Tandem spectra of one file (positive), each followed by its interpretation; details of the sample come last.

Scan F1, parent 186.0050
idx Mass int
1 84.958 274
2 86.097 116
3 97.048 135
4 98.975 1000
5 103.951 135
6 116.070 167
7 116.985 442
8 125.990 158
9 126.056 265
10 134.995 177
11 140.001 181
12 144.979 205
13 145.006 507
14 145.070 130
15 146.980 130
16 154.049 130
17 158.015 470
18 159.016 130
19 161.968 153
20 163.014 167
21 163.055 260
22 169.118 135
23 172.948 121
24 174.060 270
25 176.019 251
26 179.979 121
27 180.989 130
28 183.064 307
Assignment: No annotation. RT 90 s.

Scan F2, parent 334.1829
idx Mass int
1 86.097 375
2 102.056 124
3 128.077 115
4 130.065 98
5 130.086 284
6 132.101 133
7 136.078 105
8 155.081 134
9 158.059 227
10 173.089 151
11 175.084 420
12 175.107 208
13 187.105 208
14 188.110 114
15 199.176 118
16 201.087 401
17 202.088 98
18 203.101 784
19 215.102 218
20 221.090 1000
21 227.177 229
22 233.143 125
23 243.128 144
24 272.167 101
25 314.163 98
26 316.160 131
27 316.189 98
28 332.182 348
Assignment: Small ions: 130.065 C9H8N+, 86.097 C5H12N+. Possible markers: 86.097 (leucine or isoleucine immonium). RT 118 s.

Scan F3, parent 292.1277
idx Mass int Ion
1 81.922 41
2 84.045 94 C4H6NO+
3 86.097 142 C5H12N+
4 91.051 90
5 116.068 39
6 119.050 72
7 120.078 215
8 129.103 99 C6H13N2O+ loss of C8H5NO3
9 130.088 72
10 136.074 1000 C8H10NO+ loss of C6H8N2O3
11 143.078 41
12 147.068 71
13 159.093 42
14 185.103 41
15 187.089 87
16 188.066 164 C6H10N3O4+ loss of C8H8
17 197.017 41
18 201.120 47
19 205.089 67
20 231.050 40
21 240.903 43
22 246.119 57
23 249.158 43
24 257.096 40
25 272.072 50
26 274.798 41
27 278.141 40
28 292.127 211 C14H18N3O4+ precursor
Assignment: Tentative composition C14H18N3O4+. (p = 0.59). RT 124 s.

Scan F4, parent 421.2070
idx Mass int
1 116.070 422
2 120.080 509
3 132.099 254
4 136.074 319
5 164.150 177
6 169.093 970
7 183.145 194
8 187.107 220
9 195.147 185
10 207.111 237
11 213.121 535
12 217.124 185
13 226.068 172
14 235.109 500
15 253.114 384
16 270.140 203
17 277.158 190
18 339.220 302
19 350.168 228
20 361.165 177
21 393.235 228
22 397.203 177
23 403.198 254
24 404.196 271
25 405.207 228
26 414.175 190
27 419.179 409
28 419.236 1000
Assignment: Mass differences fit H2O to 403.198. Small ions: 120.080 C8H10N+, 116.070 C5H10NO2+. Possible markers: 120.080 (phenylalanine immonium). RT 137 s.

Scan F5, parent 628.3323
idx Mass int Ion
1 120.080 119 C8H10N+
2 127.086 80 C6H11N2O+
3 132.103 68
4 167.088 58
5 186.094 111
6 186.124 106
7 201.119 87
8 215.134 74
9 217.097 71 C12H13N2O2+
10 225.058 69
11 228.131 61
12 243.133 172
13 249.157 55
14 270.032 59
15 284.118 183
16 302.116 71
17 357.218 56
18 376.159 87
19 413.663 59
20 415.220 1000
21 416.221 166
22 437.218 55
23 442.397 59
24 524.272 92 C24H38N5O8+ loss of C3H8N2O2
25 571.557 61
26 591.320 58
27 625.280 66
28 628.331 704 C27H46N7O10+ precursor
Assignment: Ion C27H46N7O10+, likely [M+H]+ of C27H45N7O10; structure open. This scan alone may not settle the call. (p = 0.89). RT 149 s.

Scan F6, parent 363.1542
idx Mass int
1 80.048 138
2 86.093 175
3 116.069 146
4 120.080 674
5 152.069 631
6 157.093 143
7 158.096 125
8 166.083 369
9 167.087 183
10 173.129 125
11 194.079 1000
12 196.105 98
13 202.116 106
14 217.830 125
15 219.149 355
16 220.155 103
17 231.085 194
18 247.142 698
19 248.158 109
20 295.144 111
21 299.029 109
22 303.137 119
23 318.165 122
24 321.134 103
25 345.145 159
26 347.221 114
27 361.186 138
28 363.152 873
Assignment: Mass differences fit H2O to 345.145. Small ions: 158.096 C11H12N+, 116.069 C5H10NO2+. RT 169 s.

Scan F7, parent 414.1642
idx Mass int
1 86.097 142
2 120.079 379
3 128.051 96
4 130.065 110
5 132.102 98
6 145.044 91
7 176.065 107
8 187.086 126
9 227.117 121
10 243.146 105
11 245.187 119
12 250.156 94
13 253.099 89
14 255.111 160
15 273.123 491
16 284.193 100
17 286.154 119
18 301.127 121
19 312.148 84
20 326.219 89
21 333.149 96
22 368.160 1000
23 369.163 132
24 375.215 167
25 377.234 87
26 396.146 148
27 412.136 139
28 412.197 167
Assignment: Formula candidates: C21H24N3O6+, score 0.67. Top candidate: [M+H]+ of C21H23N3O6. Under C21H24N3O6+: assigned ions: 368.160 C20H22N3O4+, 286.154 C16H20N3O2+, 273.123 C15H17N2O3+, 255.111 C15H15N2O2+, 253.099 C20H13+, 227.117 C14H15N2O+, 187.086 C11H11N2O+, 176.065 C5H10N3O4+, 132.102 C6H14NO2+, 130.065 C9H8N+, 120.079 C8H10N+, 86.097 C5H12N+. Mass differences fit CH2O2 to 368.160. RT 198 s.

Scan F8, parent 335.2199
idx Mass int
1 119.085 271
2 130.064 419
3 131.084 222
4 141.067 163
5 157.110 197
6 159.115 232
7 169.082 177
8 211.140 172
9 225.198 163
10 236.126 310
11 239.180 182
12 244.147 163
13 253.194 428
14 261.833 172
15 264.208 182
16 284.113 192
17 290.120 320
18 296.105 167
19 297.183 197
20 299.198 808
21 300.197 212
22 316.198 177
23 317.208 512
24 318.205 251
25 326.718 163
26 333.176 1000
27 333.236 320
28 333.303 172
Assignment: The ion is C20H31O4+. Much of the strong signal is not assigned to this ion. RT 213 s.

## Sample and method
Sample origin: Mus musculus
Mass spectrometer: maXis
Material: feces
Antibiotics: none
Genotype: wild type
Time: 6 months
Health: obese only
Treatment: high-fat diet
Extract: ethanol-water (9:1)
Strain: C57Bl/6
Method: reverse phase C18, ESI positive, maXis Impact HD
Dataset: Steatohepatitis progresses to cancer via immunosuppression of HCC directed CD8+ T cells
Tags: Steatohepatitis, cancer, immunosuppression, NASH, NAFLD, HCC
